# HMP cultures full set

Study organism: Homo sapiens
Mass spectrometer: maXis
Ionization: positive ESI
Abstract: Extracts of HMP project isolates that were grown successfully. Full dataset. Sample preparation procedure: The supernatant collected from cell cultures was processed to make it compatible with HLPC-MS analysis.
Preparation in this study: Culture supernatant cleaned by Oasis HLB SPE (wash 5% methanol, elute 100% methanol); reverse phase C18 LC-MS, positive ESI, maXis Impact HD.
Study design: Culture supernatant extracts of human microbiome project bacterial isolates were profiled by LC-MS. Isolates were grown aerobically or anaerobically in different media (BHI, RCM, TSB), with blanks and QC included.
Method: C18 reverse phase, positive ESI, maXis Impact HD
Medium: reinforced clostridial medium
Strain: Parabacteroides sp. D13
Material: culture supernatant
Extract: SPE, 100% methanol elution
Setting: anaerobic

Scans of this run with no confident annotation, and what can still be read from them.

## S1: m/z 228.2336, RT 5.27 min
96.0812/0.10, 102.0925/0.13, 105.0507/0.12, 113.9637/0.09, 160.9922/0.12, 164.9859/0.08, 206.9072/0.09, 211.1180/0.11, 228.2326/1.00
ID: Ion formula probably C14H30NO+. A better scan would help confirm this.

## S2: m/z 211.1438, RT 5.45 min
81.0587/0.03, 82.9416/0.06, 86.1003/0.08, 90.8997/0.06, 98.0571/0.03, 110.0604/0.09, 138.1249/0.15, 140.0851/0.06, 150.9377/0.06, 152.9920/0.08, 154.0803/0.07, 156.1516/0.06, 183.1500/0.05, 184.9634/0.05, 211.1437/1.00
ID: Ion C11H19N2O2+, likely [M+H]+ of C11H18N2O2; structure open.

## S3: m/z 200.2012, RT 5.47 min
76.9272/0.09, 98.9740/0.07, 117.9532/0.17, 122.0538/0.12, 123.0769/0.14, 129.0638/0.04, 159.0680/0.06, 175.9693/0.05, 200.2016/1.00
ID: Ion formula probably C12H26NO+.
